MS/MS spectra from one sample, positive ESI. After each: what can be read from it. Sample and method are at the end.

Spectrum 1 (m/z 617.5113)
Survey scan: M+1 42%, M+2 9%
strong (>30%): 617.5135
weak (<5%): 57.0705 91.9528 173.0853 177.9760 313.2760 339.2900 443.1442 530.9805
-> Best ion formula, uncertain: C37H70NaO5+. This scan alone may not settle the call. Eluted at 14.6 min. Energy setting: 27.5.

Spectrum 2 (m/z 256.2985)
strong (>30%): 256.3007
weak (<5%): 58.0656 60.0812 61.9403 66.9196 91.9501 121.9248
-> Best ion formula, uncertain: C17H38N+. Eluted at 14.8 min. Energy setting: 27.5.

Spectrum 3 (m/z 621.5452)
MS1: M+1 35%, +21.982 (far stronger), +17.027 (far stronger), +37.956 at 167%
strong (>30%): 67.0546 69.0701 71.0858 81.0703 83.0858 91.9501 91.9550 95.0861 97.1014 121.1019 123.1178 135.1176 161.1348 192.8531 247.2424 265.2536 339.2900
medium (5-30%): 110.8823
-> C39H73O5+; most likely C39H72O5 as [M+H]+. No structure assigned. Class: Glycerolipids. Eluted at 14.7 min. Energy setting: 27.5.

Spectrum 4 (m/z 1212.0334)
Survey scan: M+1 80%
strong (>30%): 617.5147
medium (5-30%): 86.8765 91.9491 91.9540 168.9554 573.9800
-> Ion formula C74H140NaO10+; adduct and structure open. Another ion of the same compound would help confirm this. Much of the strong signal is not assigned to this ion. Eluted at 14.7 min. Energy setting: 27.5.

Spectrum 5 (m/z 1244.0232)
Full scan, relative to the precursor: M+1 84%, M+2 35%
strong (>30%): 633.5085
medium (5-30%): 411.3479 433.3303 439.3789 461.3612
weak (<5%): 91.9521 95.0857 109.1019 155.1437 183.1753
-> Ion formula C74H140NaO12+; adduct and structure open. Another ion of the same compound would help confirm this. Much of the strong signal is not assigned to this ion. Eluted at 14.7 min. Energy setting: 27.5.

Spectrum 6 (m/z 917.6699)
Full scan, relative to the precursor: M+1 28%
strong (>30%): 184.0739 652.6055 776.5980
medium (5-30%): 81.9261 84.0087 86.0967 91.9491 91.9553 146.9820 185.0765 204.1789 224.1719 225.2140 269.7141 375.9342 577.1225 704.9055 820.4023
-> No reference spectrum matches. No confident formula. Small ions: 86.0967 C5H12N+, 84.0087 C3H2NO2+. Eluted at 14.8 min. Energy setting: 27.5.

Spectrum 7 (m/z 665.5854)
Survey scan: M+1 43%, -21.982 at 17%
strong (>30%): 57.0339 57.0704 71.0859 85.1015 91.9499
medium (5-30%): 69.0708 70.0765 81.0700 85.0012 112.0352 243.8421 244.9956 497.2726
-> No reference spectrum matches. No confident formula. Small ions: 85.1015 C6H13+, 81.0700 C6H9+, 71.0859 C5H11+, 69.0708 C5H9+, 57.0704 C4H9+, 57.0339 C3H5O+. Eluted at 14.7 min. Energy setting: 27.5.

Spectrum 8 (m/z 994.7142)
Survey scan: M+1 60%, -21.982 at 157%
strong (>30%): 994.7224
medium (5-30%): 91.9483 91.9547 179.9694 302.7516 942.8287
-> Best ion formula, uncertain: C54H101NNaO13+. Another ion of the same compound would help confirm this. Eluted at 14.7 min. Energy setting: 27.5.

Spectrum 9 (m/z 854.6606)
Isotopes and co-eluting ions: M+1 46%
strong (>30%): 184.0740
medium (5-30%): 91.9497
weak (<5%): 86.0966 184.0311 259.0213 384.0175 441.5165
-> Best ion formula, uncertain: C49H93NO8P+. This scan alone may not settle the call. Eluted at 14.6 min. Energy setting: 27.5.

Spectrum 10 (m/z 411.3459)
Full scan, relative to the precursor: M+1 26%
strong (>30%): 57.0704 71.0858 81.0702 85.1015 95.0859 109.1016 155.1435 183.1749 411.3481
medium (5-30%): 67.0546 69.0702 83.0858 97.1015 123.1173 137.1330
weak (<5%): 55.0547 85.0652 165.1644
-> Best ion formula, uncertain: C25H47O4+. Eluted at 14.7 min. Energy setting: 27.5.

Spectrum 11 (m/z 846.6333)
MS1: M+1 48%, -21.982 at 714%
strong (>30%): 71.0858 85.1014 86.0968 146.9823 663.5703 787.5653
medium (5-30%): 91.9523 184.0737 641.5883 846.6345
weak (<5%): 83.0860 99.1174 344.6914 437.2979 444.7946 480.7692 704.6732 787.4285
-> Probably PC O-40:4, C48H90NO7P, as [M+Na]+. This scan alone may not settle the call. Eluted at 14.7 min. Energy setting: 27.5.

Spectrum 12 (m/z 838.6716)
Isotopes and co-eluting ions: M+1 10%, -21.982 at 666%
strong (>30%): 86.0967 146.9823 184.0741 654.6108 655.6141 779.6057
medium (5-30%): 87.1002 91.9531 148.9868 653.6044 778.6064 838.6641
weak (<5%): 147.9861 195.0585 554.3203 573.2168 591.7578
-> Best ion formula, uncertain: C46H94N3NaO6P+. Another ion of the same compound would help confirm this. Eluted at 14.8 min. Energy setting: 27.5.

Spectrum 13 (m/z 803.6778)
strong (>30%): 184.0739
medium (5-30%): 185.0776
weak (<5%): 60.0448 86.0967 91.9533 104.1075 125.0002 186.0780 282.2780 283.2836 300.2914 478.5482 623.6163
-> Probably PC O-38:1, C46H92NO7P, as [M+H]+. The selected precursor is its M+1 isotope peak. The spectrum may be mixed. Eluted at 14.6 min. Energy setting: 27.5.

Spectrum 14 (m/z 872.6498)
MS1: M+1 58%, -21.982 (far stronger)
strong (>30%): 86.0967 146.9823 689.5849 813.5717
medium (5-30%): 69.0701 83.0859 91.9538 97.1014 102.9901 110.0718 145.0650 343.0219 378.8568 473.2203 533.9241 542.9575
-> Best ion formula, uncertain: C50H92NNaO7P+. Eluted at 14.6 min. Energy setting: 27.5.

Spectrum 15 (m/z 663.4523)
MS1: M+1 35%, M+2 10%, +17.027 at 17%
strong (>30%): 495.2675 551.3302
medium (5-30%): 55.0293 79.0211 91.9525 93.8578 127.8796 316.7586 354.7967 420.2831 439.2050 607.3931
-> [M+H]+ of C42H63O4P; probably Tris(2,4-di-tert-butylphenyl)phosphate, CC(C)(C)c1ccc(OP(=O)(Oc2ccc(C(C)(C)C)cc2C(C)(C)C)Oc2ccc(C(C)(C)C)cc2C(C)(C)C)c(C(C)(C)C)c1 or a near isomer. Class: Organic phosphoric acids and derivatives. Eluted at 14.6 min. Energy setting: 27.5.
Ranked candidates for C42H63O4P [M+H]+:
Tris(2,4-di-tert-butylphenyl)phosphate, CC(C)(C)c1ccc(OP(=O)(Oc2ccc(C(C)(C)C)cc2C(C)(C)C)Oc2ccc(C(C)(C)C)cc2C(C)(C)C)c(C(C)(C)C)c1 (0.47)
tris(3,5-ditert-butylphenyl) phosphate, CC(C)(C)c1cc(OP(=O)(Oc2cc(C(C)(C)C)cc(C(C)(C)C)c2)Oc2cc(C(C)(C)C)cc(C(C)(C)C)c2)cc(C(C)(C)C)c1 (0.04)
none of these (0.49)

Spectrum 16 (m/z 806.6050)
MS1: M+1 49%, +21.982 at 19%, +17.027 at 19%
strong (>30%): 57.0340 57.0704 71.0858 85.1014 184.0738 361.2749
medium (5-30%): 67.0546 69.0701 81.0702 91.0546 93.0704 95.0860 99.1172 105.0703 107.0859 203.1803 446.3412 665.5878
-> Best ion formula, uncertain: C47H85NO7P+. Eluted at 14.6 min. Energy setting: 27.5.

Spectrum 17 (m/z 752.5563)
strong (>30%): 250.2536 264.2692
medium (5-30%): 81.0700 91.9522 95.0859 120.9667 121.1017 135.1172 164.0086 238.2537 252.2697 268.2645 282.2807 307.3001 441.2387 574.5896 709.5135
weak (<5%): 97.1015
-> Probably PE O-36:2, C41H80NO7P, as [M+Na]+. This scan alone may not settle the call. The spectrum may be mixed. Eluted at 14.5 min. Energy setting: 27.5.

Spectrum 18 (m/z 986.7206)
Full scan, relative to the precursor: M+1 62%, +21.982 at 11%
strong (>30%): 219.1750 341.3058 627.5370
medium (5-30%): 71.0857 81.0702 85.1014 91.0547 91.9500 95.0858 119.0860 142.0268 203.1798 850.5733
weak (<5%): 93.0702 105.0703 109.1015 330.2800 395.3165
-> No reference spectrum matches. No confident formula. Small ions: 119.0860 C9H11+, 95.0858 C7H11+, 91.0547 C7H7+, 85.1014 C6H13+, 81.0702 C6H9+, 71.0857 C5H11+. Eluted at 14.6 min. Energy setting: 27.5.

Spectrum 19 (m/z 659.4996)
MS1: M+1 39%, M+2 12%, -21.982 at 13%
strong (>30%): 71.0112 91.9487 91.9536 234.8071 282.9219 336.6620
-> Ion formula C39H72KO5+; adduct and structure open. Another ion of the same compound would help confirm this. Much of the strong signal is not assigned to this ion. Eluted at 14.7 min. Energy setting: 27.5.

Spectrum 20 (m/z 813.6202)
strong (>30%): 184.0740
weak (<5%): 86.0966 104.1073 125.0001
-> Probably PC 38:3, C46H86NO8P, as [M+H]+. The selected precursor is its M+1 isotope peak. The spectrum may be mixed. Eluted at 14.7 min. Energy setting: 27.5.

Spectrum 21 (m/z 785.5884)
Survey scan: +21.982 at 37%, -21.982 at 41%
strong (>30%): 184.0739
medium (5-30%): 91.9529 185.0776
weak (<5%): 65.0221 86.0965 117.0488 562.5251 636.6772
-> [M+H]+ of PC 36:3, C44H82NO8P. The selected precursor is its M+1 isotope peak. Eluted at 14.6 min. Energy setting: 27.5.

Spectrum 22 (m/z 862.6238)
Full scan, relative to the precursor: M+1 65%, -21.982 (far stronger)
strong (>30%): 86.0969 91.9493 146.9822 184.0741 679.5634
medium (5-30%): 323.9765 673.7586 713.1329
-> Best ion formula, uncertain: C48H90NNaO8P+. Class: Glycerophospholipids. Eluted at 14.8 min. Energy setting: 27.5.

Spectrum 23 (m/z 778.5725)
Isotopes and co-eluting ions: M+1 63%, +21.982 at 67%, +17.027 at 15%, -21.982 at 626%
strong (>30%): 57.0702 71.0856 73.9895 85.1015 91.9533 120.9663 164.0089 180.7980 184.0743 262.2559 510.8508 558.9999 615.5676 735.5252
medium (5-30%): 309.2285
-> Best ion formula, uncertain: C43H82NNaO7P+. Another ion of the same compound would help confirm this. Eluted at 14.5 min. Energy setting: 27.5.

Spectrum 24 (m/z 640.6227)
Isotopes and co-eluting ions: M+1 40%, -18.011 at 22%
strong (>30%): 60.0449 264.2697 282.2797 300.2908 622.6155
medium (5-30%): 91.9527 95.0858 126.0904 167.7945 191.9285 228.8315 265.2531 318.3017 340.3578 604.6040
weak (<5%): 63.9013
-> Tentatively the lipid Cer 40:0;O3 (C40H81NO4, [M+H]+). Eluted at 14.6 min. Energy setting: 27.5.

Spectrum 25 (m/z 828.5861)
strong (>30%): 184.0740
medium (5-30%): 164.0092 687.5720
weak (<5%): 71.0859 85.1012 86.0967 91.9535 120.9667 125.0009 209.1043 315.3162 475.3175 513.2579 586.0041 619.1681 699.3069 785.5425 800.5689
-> Best ion formula, uncertain: C44H88KNO8P+. Another ion of the same compound would help confirm this. The spectrum may be mixed. Eluted at 14.6 min. Energy setting: 27.5.

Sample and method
Organism: Mus musculus
Acquired on: Thermo Q Exactive Orbitrap
Study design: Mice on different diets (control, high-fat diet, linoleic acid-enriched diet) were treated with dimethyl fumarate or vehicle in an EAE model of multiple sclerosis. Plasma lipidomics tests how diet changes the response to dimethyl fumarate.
Material: blood plasma
Medium: linoleic acid-enriched diet
Treatment: dimethyl fumarate
Run details: diet: LA; chromatography: Reversed phase; Thermo Acclaim C30 (150 x 2.1mm,3um)
Project: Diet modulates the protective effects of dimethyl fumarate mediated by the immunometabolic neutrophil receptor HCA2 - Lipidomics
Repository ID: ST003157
